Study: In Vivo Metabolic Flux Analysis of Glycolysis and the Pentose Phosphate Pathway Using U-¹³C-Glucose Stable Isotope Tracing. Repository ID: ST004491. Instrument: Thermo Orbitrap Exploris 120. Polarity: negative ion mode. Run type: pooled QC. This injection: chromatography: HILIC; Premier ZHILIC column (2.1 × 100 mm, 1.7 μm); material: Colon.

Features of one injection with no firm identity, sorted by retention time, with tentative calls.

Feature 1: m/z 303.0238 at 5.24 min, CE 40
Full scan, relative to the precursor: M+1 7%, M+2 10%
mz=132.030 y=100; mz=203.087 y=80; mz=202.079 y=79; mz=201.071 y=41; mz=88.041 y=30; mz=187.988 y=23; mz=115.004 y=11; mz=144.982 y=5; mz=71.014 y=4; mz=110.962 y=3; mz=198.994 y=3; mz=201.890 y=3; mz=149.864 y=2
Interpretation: Low-mass fragments fit 115.004 C4H3O4-, 88.041 C3H6NO2-.

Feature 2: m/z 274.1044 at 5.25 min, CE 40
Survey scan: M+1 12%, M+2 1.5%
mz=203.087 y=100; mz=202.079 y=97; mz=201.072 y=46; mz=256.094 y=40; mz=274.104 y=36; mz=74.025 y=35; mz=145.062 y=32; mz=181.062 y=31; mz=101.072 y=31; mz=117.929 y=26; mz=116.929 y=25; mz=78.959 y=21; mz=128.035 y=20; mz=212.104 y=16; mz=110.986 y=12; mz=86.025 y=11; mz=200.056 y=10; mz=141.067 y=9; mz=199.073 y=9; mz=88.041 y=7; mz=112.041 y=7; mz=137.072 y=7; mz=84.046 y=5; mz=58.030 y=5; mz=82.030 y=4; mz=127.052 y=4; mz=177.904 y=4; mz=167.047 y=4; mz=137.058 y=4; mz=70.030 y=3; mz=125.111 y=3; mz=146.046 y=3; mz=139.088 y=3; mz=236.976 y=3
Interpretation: Tentative composition C10H16N3O6-. This ion alone may not settle the call. Some main peaks are unassigned, so the spectrum may be mixed.

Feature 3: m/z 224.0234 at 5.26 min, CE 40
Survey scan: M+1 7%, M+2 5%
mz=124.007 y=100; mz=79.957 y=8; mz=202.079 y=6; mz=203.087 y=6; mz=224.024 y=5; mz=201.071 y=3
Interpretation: [M-H]- of C6H11NO6S, probably succinoyltaurine, O=C(O)CCC(=O)NCCS(=O)(=O)O. Class: Fatty Acyls. Confidence 0.77.
Chance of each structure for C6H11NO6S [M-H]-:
succinoyltaurine, O=C(O)CCC(=O)NCCS(=O)(=O)O: 0.77
other: 0.23
Annotated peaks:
124.007 C2H6NO3S- taurine
224.024 C6H10NO6S- (precursor)

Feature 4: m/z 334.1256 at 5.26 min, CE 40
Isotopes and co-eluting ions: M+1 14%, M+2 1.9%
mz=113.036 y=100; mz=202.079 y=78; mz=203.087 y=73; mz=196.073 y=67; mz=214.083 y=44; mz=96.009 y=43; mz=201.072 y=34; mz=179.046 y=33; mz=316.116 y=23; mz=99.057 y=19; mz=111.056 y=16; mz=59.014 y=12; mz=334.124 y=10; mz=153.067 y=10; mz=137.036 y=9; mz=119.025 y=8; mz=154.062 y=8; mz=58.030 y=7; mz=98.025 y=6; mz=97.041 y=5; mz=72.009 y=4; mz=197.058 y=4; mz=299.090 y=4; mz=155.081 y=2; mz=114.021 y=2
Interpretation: Likely Aspartylglycosamine, CC(=O)NC1C(NC(=O)CC(N)C(=O)O)OC(CO)C(O)C1O or a close isomer (C12H21N3O8, [M-H]-). Confidence 0.76.
Chance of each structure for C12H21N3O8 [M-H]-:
Aspartylglycosamine, CC(=O)NC1C(NC(=O)CC(N)C(=O)O)OC(CO)C(O)C1O: 0.21
CC(=O)NC1C(O)C(O)C(CO)OC1C(C(N)=O)C(N)C(=O)O: 0.05
CC(=O)C1(NC(=O)CC(N)C(=O)O)OC(CO)C(O)C(O)C1N: 0.04
other: 0.70
Annotated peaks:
58.030 C2H4NO-
59.014 C2H3O2-
72.009 C2H2NO2-
96.009 C4H2NO2-
97.041 C4H5N2O-
98.025 C4H4NO2-
99.057 C4H7N2O-
111.056 C5H7N2O-
113.036 C4H5N2O2-
137.036 C6H5N2O2-
153.067 C7H9N2O2-
154.062 C6H8N3O2-
179.046 C8H7N2O3-
196.073 C8H10N3O3-
214.083 C8H12N3O4-
316.116 C12H18N3O7- loss of H2O
334.124 C12H20N3O8- (precursor)

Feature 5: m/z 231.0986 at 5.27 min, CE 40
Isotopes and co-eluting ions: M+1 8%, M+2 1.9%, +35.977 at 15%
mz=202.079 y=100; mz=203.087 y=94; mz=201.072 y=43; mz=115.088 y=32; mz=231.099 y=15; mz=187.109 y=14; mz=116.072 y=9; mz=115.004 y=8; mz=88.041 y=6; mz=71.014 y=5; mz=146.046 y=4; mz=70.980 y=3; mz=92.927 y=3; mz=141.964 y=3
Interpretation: Tentative composition C9H15N2O5-. This spectrum alone may not be enough to confirm it. Some main peaks are unassigned, so the spectrum may be mixed.

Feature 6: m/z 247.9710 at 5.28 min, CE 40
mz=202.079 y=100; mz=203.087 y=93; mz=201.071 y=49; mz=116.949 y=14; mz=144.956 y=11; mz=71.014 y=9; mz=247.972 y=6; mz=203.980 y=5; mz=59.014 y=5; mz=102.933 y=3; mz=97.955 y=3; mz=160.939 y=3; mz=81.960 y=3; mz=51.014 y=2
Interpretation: Low-mass fragments fit 71.014 C3H3O2-.

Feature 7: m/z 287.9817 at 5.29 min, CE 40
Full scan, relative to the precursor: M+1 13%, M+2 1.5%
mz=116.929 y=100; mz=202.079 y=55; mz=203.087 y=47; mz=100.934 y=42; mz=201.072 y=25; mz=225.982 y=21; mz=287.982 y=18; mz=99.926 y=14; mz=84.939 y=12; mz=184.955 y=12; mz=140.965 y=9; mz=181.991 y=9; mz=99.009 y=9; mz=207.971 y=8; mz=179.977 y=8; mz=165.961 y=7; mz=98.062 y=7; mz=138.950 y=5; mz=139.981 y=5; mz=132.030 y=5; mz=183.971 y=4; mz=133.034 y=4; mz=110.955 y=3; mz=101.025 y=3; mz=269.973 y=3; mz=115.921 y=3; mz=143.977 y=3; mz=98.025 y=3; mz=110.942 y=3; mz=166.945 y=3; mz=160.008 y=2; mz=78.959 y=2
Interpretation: Likely inorganic or metal-containing ion. Confidence 0.80.

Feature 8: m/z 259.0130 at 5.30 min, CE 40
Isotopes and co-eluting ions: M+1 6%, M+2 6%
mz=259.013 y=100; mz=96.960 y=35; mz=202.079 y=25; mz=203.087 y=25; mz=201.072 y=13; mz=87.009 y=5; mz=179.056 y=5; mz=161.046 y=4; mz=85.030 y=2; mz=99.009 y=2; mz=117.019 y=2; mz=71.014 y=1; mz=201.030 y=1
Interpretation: Ion C6H11O9S-, likely [M-H]- of C6H12O9S; structure open.

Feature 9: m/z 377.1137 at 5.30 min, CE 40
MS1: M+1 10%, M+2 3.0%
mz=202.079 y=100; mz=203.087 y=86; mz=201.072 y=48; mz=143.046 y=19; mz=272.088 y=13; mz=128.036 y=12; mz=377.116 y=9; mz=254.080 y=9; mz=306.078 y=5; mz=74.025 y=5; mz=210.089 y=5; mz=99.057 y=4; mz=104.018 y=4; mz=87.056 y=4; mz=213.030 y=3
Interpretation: Low-mass fragments fit 143.046 C5H7N2O3-, 128.036 C5H6NO3-. Ranked ion formulas (unconfirmed): C21H17N2O5- (81% of fragment height).

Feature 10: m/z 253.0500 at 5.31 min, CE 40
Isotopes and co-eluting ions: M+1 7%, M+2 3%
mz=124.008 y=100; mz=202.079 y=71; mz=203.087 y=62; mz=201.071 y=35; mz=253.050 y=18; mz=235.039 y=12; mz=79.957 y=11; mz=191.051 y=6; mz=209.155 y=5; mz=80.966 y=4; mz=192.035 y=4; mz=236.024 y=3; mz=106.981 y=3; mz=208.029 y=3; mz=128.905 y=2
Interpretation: Tentatively Glutaurine, NC(CCC(=O)NCCS(=O)(=O)O)C(=O)O (C7H14N2O6S, [M-H]-). Some main peaks are unassigned, so the spectrum may be mixed.

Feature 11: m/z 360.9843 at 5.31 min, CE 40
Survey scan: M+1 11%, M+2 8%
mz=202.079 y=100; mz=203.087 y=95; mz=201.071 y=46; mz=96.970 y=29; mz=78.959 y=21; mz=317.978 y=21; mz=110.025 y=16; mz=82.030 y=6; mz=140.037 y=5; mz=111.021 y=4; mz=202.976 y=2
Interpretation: Losses from the precursor: HNCO to 317.978. Low-mass fragments fit 110.025 C5H4NO2-, 82.030 C4H4NO-.

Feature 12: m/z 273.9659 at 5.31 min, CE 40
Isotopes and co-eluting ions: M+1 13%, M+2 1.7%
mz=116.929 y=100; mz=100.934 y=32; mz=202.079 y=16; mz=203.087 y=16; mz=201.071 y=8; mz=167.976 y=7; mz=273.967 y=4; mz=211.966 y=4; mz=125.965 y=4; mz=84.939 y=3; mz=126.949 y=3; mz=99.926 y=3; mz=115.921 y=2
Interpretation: Likely inorganic or metal-containing ion. Confidence 0.80.

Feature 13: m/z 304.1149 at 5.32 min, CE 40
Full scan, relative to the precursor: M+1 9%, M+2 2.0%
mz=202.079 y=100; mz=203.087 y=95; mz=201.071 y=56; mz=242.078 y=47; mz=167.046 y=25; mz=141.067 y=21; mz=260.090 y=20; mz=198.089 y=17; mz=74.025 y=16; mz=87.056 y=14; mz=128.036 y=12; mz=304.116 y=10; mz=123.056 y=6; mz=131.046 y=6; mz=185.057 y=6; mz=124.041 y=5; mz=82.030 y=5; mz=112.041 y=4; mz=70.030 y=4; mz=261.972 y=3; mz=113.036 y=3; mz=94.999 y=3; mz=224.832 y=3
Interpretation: Low-mass fragments fit 141.067 C6H9N2O2-, 128.036 C5H6NO3-, 123.056 C6H7N2O-, 87.056 C3H7N2O-, 74.025 C2H4NO2-. Commonly read as 74.025 (glycinate), though other structures fit.

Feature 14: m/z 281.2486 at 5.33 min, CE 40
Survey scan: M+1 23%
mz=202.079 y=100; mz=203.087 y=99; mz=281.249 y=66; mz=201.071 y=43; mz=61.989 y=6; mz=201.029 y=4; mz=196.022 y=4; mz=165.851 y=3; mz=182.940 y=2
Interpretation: Composition C18H33O2-; not identified further. Some main peaks are unassigned, so the spectrum may be mixed.

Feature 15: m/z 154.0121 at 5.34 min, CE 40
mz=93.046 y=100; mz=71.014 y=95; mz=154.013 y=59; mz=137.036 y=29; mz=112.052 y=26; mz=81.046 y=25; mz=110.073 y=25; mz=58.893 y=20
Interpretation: Composition C4H5NNaO4-; not identified further. This ion alone may not settle the call.

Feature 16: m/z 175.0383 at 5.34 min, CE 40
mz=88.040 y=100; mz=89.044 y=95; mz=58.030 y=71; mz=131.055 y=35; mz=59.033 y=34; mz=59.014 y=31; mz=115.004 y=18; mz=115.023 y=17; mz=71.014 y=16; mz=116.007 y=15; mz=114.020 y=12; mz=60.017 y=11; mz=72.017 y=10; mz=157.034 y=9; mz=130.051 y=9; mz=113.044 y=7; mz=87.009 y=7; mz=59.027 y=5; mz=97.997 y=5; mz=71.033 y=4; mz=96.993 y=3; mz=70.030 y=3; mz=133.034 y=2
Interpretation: Low-mass fragments fit 87.009 C3H3O3-, 71.014 C3H3O2-, 59.014 C2H3O2-, 58.030 C2H4NO-. The spectrum may be mixed.
